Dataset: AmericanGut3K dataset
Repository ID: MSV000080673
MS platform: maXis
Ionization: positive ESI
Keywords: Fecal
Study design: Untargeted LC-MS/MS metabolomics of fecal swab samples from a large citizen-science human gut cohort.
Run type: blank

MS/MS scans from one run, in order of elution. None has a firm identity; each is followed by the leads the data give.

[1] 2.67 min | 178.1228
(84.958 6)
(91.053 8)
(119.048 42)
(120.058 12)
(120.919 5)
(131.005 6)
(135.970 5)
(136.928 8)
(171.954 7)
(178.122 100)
Mass differences fit C3H9N to 119.048. The ion is C11H16NO+.

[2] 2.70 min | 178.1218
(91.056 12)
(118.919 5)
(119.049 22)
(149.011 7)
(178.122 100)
Mass differences fit C3H9N to 119.049. Ion formula probably C11H16NO+. This scan alone may not settle the call.

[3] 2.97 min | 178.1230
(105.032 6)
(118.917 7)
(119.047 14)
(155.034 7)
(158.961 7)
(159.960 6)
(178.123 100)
The ion is C11H16NO+. This scan alone may not settle the call.

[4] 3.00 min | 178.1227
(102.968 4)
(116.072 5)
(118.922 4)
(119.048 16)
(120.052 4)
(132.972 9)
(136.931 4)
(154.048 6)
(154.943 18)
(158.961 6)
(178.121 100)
Mass differences fit C3H9N to 119.048. Ion formula probably C11H16NO+.

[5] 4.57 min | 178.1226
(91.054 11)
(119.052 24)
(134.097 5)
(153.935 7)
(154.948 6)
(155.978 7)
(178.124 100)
Peaks explained: 134.097 C9H12N+, 91.054 C7H7+. Ion formula probably C11H16NO+.

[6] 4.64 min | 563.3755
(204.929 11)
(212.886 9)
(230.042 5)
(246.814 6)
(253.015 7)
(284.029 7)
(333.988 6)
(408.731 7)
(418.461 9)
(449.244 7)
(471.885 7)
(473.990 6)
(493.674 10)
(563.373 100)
Ion formula probably C27H56NaO10+. Another ion of the same compound would help confirm this.

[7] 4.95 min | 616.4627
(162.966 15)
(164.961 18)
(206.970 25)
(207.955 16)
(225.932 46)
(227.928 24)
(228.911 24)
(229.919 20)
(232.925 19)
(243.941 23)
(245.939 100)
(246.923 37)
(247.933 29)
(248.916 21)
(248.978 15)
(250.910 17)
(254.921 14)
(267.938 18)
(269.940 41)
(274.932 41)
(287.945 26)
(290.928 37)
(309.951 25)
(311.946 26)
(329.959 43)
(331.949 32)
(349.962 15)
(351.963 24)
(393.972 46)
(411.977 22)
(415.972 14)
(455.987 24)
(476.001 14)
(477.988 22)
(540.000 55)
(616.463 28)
Ion formula probably C30H66NO11+. This scan alone may not settle the call. Much of the strong signal is not assigned to this ion.

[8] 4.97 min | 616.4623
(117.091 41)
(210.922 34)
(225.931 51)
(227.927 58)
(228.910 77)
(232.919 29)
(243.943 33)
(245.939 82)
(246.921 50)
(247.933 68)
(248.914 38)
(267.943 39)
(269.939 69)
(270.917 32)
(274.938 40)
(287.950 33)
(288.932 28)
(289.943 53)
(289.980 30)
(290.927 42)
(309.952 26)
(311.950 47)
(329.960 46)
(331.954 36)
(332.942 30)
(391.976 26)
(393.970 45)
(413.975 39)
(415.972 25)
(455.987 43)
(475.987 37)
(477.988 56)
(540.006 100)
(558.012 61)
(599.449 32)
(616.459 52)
Ion formula probably C30H66NO11+. This scan alone may not settle the call. Much of the strong signal is not assigned to this ion.

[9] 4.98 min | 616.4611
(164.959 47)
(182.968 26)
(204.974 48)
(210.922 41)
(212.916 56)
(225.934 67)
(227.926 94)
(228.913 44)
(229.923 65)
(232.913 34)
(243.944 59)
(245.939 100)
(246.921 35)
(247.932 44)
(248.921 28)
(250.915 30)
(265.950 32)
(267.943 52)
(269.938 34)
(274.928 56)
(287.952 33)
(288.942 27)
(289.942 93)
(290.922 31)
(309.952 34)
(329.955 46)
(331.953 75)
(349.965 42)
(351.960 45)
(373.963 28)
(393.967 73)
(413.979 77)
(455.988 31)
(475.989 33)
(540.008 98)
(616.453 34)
Ion formula probably C30H66NO11+. This scan alone may not settle the call. Much of the strong signal is not assigned to this ion.

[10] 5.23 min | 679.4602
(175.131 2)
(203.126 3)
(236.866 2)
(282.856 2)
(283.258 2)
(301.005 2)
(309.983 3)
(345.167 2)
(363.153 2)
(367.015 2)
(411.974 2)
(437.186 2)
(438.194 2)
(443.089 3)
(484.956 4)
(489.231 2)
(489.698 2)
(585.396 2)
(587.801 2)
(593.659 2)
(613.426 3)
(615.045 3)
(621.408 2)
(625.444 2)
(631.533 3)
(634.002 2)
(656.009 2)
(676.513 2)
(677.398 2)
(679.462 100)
Ion formula probably C33H68NaO12+. Another ion of the same compound would help confirm this.

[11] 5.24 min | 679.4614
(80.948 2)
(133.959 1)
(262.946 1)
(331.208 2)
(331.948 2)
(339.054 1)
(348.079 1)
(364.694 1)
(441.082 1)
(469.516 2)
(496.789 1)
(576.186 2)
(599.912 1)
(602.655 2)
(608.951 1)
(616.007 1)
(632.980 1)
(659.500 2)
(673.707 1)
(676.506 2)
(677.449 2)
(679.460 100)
Ion formula probably C33H68NaO12+. Another ion of the same compound would help confirm this.

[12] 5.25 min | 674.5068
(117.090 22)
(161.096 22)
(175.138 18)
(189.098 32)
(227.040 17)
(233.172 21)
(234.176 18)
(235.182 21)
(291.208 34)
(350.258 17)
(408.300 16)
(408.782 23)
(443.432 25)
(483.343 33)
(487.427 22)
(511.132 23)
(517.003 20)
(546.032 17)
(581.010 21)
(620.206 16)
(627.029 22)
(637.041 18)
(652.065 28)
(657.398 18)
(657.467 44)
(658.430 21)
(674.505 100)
Ion formula probably C33H72NO12+. This scan alone may not settle the call.

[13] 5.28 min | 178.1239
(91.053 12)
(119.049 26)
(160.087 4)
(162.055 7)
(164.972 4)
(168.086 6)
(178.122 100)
Ion formula probably C11H16NO+. This scan alone may not settle the call.

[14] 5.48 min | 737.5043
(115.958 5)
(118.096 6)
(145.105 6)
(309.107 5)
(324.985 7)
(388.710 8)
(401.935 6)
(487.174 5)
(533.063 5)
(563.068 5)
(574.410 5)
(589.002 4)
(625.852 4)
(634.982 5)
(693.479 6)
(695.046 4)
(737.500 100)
Ion formula probably C36H74NaO13+. Another ion of the same compound would help confirm this.

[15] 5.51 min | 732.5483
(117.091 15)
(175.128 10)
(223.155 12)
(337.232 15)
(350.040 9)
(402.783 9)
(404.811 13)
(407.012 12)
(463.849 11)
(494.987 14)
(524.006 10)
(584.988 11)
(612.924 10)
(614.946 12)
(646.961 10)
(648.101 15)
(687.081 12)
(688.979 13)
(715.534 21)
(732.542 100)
Ion formula probably C36H78NO13+. This scan alone may not settle the call. Much of the strong signal is not assigned to this ion.

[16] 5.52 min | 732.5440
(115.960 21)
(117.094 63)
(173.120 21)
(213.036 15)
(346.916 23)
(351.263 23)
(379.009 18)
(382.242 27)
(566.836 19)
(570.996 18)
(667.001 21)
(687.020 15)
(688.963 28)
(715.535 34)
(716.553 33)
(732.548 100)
Ion formula probably C36H78NO13+. This scan alone may not settle the call. Much of the strong signal is not assigned to this ion.
